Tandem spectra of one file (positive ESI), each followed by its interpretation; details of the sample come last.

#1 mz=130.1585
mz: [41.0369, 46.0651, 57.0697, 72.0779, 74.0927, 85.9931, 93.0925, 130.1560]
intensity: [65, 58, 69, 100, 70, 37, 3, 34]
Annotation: The ion is C8H20N+. Some main peaks are unassigned, so the spectrum may be mixed. RT = 94.8 min

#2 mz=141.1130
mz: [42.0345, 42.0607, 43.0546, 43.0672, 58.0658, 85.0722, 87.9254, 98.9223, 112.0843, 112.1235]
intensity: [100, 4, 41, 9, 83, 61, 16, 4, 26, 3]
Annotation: Best ion formula, uncertain: C6H13N4+. This ion alone may not settle the call. RT = 94.9 min.
Peak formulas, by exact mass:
  42.0345 C2H4N+
  43.0546 C3H7+
  58.0658 C3H8N+

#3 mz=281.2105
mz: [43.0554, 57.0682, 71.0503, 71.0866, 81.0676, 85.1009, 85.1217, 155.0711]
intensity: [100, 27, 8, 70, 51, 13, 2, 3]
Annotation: Fragments with one fitting formula: 85.1009 C6H13+, 71.0866 C5H11+, 71.0503 C4H7O+. RT = 95.1 min

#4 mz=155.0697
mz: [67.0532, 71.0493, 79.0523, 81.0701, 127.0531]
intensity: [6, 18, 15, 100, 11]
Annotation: Likely formula C8H10O3 ([M+H]+, ion C8H11O3+). RT = 95.3 min.
Candidates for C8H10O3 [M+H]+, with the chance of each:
  Terrein, CCCC1CC(=O)C(=O)C1=O, p=23%
  hexahydrophthalic anhydride, O=C1OC(=O)C2CCCCC12, p=3%
  not listed, p=74%
Peak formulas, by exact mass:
  67.0532 C5H7+
  71.0493 C4H7O+
  81.0701 C6H9+

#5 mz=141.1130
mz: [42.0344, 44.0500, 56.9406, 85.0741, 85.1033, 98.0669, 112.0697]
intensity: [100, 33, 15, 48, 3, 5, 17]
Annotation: [M+H]+ of C6H12N4; best candidate, uncertain: Methenamine, C1N2CN3CN1CN(C2)C3. The call may need more than this one scan. RT = 95.5 min.
Candidates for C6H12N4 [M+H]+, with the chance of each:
  Methenamine, C1N2CN3CN1CN(C2)C3, p=65%
  not listed, p=35%
Peak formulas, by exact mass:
  42.0344 C2H4N+
  44.0500 C2H6N+

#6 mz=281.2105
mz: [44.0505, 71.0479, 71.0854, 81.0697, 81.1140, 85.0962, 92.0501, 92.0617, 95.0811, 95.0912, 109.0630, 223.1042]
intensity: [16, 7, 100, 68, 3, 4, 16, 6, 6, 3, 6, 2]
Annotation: Likely formula C17H28O3 ([M+H]+, ion C17H29O3+). RT = 95.7 min.
Peak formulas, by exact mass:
  71.0854 C5H11+
  81.0697 C6H9+

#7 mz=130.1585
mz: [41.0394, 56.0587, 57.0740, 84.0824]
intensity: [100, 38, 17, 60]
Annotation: Best ion formula, uncertain: C8H20N+. Some main peaks are unassigned, so the spectrum may be mixed. RT = 96.6 min

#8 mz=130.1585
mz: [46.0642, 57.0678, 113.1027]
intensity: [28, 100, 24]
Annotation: Best ion formula, uncertain: C8H20N+. Some main peaks are unassigned, so the spectrum may be mixed. RT = 97.3 min

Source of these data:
Sample origin: Homo sapiens
Acquired on: 6545 Q-TOF LC/MS
Sample: a blank or control run
Title: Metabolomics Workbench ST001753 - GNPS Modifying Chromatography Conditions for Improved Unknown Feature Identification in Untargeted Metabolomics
